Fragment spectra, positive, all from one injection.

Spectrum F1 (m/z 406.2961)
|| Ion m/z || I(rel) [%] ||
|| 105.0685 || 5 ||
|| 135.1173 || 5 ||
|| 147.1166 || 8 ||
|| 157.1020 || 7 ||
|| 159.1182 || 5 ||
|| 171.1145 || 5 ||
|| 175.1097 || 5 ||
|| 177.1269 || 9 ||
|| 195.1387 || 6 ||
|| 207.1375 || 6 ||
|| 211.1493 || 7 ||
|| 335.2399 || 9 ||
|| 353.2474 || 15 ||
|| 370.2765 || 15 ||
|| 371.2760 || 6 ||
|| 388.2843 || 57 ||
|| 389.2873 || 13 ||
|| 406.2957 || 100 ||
Precursor loses H2O to 388.2843. Low-mass fragments fit 147.1166 C11H15+. Retention time: 4.0 min.

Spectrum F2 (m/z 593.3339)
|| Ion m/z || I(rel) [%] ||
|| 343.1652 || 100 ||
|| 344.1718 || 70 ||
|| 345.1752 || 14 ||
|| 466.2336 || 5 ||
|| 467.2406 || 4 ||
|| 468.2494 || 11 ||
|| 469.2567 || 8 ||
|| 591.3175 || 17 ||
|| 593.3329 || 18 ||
Likely formula C33H44N4O6 ([M+H]+, ion C33H45N4O6+). Likely class: Tetrapyrroles and derivatives. Retention time: 4.1 min.
Possible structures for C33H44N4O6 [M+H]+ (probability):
- CCC1=C(C)C(=O)NC1CC1=NC(=Cc2[nH]c(CC3NC(=O)C(CC)C3C)c(C)c2CCC(=O)O)C(CCC(=O)O)=C1C (in silico) 12%
- CCC=C(C)C(Cc1[nH]c(C=C2N=C(CC3NC(=O)C(C)=C3CC)C(C)=C2CCC(=O)O)c(CCC(=O)O)c1C)NC=O 4%
- something else 84%

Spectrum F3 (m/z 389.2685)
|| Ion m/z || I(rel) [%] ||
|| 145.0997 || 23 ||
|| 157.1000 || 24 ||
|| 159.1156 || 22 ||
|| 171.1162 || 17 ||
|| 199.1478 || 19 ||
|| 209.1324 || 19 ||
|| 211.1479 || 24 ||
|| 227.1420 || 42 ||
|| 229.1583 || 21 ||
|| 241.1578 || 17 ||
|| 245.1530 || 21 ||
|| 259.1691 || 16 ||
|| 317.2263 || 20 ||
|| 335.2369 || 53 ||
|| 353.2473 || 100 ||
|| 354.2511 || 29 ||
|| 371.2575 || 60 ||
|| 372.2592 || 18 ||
Ion formula C24H37O4+; adduct and structure open. Likely class: Steroids and steroid derivatives. Retention time: 4.6 min.

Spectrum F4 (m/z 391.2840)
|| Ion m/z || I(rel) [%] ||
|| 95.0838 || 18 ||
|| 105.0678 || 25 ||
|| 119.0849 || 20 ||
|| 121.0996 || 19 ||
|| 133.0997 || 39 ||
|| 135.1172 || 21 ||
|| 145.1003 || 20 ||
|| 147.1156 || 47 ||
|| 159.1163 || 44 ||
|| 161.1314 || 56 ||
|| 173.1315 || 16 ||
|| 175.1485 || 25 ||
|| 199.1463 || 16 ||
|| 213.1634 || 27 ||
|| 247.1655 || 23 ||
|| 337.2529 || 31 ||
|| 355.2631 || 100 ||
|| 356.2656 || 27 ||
Likely formula C24H38O4 ([M+H]+, ion C24H39O4+). Likely class: Steroids and steroid derivatives. Retention time: 4.8 min.
Possible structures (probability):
- CC(CCC(=O)O)C1CCC2C3CC(=O)C4CC(O)CCC4(C)C3CCC12C as [M+H]+ 16%
- 3beta,7beta-Dihydroxychol-5-en-24-oic Acid, CC(CCC(=O)O)C1CCC2C3C(O)C=C4CC(O)CCC4(C)C3CCC12C as [M+H]+ 6%
- Muricholic acid, CC(CCC(=O)O)C1CCC2C3C(O)C(O)C4CC(O)CCC4(C)C3CCC12C as [M+H-H2O]+ 4%
- 12alpha-hydroxy-3-oxo-5beta-cholan-24-oate, CC(CCC(=O)O)C1CCC2C3CCC4CC(=O)CCC4(C)C3CC(O)C12C as [M+H]+ 4%
- something else 70%

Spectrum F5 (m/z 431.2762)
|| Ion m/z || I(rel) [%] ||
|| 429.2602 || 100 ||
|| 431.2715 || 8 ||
Best ion formula, uncertain: C24H40NaO5+. Retention time: 4.9 min.

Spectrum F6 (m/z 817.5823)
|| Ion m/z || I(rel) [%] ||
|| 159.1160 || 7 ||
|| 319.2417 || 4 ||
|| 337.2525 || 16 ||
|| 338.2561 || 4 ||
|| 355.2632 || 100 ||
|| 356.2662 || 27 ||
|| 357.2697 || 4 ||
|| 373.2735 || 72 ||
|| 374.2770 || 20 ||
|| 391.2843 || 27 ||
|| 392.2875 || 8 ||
Ion formula C48H81O10+; adduct and structure open. This scan alone may not settle the call. Retention time: 5.0 min.

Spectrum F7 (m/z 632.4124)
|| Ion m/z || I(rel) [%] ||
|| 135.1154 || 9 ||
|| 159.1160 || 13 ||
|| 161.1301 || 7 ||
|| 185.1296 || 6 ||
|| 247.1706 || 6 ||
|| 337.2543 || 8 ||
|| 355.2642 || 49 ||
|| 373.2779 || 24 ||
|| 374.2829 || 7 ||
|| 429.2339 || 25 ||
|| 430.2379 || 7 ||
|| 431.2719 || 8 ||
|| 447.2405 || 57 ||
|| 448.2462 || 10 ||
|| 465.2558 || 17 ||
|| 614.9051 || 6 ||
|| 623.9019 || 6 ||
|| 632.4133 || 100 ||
Low-mass fragments fit 159.1160 C12H15+, 135.1154 C10H15+. Retention time: 5.0 min.

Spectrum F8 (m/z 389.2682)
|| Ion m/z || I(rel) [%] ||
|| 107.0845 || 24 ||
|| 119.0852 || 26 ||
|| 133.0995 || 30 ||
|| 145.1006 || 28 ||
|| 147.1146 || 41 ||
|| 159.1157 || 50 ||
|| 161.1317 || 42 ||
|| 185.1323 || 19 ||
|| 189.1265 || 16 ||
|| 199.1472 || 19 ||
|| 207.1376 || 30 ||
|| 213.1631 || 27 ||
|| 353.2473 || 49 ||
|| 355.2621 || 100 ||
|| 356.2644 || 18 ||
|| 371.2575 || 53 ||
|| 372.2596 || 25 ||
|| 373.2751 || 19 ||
Ion formula C24H37O4+; adduct and structure open. Likely class: Steroids and steroid derivatives. Retention time: 5.2 min.

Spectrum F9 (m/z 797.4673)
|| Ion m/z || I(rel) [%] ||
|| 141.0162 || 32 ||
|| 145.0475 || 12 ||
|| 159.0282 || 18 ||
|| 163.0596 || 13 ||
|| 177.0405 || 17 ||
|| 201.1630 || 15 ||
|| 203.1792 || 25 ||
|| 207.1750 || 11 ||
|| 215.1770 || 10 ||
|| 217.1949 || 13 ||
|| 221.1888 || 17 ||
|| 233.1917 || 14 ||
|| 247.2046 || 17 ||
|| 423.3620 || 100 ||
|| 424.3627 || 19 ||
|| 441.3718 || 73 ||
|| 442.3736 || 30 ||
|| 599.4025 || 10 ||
Ion formula C42H69O14+; adduct and structure open. This ion alone may not settle the call. Retention time: 5.4 min.

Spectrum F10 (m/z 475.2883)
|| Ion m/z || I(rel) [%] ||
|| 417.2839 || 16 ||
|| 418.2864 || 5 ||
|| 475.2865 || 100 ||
Likely formula C22H44O9 ([M+Na]+, ion C22H44NaO9+). Retention time: 5.9 min.
Possible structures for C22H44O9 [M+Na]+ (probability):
- CCCCCCCCOCCOCCOCCOCCOCCOCCOCC(=O)O 46%
- something else 54%

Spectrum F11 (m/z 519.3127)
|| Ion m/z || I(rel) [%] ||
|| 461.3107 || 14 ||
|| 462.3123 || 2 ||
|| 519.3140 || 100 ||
Best ion formula, uncertain: C25H44N4NaO6+. This scan alone may not settle the call. Retention time: 5.9 min.

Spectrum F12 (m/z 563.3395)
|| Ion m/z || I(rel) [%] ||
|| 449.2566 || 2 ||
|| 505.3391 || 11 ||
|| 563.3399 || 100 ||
Ion formula C26H52NaO11+; adduct and structure open. This scan alone may not settle the call. Retention time: 5.9 min.

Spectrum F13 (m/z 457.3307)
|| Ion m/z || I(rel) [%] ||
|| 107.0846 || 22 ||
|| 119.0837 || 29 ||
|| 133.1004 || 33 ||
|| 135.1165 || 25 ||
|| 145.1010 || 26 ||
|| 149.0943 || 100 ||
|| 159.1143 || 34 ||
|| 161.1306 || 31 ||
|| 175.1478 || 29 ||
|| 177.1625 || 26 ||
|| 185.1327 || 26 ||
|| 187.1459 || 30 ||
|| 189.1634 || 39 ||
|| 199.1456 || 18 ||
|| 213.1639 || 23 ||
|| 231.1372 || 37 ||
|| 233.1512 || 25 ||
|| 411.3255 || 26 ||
Main product ions: 189.1634 C14H21+, 149.0943 C10H13O+. Likely formula C29H44O4 ([M+H]+, ion C29H45O4+). Retention time: 6.3 min.
Possible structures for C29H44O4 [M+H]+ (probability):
- 30-Norhederagenin, C=C1CCC2(C(=O)O)CCC3(C)C(=CCC4C5(C)CCC(O)C(C)(CO)C5CCC43C)C2C1 8%
- CC(C)=CCCC1=C2C(CC3(C)C2CC(O)C2C4(C)CCC(O)C(C)C4CCC23C)OC1=O 5%
- something else 87%

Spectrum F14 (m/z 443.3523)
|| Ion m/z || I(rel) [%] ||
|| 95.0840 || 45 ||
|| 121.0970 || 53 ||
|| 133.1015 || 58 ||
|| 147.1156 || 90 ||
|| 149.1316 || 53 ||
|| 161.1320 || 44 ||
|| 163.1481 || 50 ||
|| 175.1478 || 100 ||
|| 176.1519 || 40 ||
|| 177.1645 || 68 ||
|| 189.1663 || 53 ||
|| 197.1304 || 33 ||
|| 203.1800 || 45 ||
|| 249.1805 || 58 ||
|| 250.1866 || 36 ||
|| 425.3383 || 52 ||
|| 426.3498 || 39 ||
Precursor loses H2O to 425.3383. Best ion formula, uncertain: C29H47O3+. This scan alone may not settle the call. Retention time: 6.6 min.

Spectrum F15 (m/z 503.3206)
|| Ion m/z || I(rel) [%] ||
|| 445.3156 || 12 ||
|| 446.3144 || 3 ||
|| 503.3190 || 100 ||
Best ion formula, uncertain: C24H48NaO9+. Retention time: 6.6 min.

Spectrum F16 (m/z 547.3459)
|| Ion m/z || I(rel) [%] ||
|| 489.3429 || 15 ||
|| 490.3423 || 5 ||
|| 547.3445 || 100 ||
Best ion formula, uncertain: C26H52NaO10+. This scan alone may not settle the call. Retention time: 6.7 min.

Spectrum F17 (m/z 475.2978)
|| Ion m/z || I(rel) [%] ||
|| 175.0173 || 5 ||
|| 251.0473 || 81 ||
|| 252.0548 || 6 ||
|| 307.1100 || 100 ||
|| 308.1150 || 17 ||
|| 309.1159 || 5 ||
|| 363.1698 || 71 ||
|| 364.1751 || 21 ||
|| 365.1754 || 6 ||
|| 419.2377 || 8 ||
Likely formula C28H43O4P ([M+H]+, ion C28H44O4P+). Retention time: 7.9 min.

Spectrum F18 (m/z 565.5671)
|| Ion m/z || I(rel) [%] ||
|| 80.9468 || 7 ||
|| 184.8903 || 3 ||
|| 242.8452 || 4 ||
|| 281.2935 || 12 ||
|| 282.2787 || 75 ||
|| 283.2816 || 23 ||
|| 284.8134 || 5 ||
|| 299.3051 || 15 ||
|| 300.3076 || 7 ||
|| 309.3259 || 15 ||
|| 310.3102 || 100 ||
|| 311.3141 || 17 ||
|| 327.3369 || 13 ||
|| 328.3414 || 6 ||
Best ion formula, uncertain: C36H73N2O2+. The call may need more than this one scan. Retention time: 9.5 min.

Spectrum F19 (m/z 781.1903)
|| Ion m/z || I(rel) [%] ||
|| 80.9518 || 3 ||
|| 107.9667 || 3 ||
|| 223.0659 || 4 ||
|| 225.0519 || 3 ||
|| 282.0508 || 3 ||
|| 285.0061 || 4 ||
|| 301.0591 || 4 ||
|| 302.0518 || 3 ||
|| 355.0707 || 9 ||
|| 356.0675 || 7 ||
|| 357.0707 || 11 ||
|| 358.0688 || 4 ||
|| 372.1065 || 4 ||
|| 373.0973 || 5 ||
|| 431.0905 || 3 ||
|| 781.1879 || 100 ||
Reads as siloxane background ion. Retention time: 10.0 min.

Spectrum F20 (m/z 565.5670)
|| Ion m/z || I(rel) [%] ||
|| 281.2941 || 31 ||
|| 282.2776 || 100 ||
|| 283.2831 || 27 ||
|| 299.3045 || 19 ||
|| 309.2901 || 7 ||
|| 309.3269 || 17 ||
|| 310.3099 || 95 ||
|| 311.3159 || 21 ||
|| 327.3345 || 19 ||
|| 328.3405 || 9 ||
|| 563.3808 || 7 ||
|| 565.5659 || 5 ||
Peaks explained: 327.3345 C20H43N2O+, 282.2776 C18H36NO+, 281.2941 C18H37N2+. [M+H]+ of C36H72N2O2; probably N-[2-(hexadecanoylamino)ethyl]octadecanamide, CCCCCCCCCCCCCCCCCC(=O)NCCNC(=O)CCCCCCCCCCCCCCC or a near isomer. Likely class: Fatty Acyls. Retention time: 10.1 min.
Possible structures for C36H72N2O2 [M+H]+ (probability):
- N-[2-(hexadecanoylamino)ethyl]octadecanamide, CCCCCCCCCCCCCCCCCC(=O)NCCNC(=O)CCCCCCCCCCCCCCC 73%
- something else 27%

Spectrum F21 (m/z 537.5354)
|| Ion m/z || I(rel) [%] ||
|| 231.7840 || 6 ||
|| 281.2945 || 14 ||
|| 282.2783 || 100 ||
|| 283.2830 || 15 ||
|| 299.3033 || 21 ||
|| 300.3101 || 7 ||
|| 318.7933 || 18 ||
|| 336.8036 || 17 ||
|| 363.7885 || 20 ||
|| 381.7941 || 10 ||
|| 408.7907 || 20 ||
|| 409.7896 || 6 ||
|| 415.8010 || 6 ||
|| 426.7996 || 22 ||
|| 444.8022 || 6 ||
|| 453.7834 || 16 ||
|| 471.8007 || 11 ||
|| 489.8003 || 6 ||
Tentatively N-[2-(hexadecanoylamino)ethyl]hexadecanamide, CCCCCCCCCCCCCCCC(=O)NCCNC(=O)CCCCCCCCCCCCCCC or a related isomer (C34H68N2O2, [M+H]+). Much of the strong signal is not assigned to this ion. Retention time: 10.7 min.

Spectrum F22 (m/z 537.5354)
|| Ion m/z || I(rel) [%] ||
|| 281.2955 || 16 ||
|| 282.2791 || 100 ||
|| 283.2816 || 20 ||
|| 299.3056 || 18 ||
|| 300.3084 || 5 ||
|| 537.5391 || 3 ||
Ion formula C34H69N2O2+; adduct and structure open. This scan alone may not settle the call. Retention time: 11.4 min.

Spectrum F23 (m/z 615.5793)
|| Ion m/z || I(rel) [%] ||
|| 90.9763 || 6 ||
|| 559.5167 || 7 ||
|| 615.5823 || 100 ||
Reads as inorganic or metal-containing ion. This scan alone may not settle the call. Retention time: 11.6 min.

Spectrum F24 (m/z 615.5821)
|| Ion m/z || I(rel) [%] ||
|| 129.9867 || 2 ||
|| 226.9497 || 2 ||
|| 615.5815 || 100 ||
Reads as inorganic or metal-containing ion. This scan alone may not settle the call. Retention time: 11.7 min.

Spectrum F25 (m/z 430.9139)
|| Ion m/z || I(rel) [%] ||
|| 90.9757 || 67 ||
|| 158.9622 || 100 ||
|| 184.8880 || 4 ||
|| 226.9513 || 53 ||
Reads as salt cluster ion (C6H6O12Na7+). Retention time: 12.1 min.

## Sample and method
Species: Mus musculus
MS platform: maXis
Genotype: ChAT-Cre
Latitude and longitude as deposited: 34.15 N, 118.14 W
Method: C18 UHPLC maXis positive
Treatment: DREADD stimulation
Material: cecal content
Time: post-injection day 10
Extract: 50% methanol
Dataset: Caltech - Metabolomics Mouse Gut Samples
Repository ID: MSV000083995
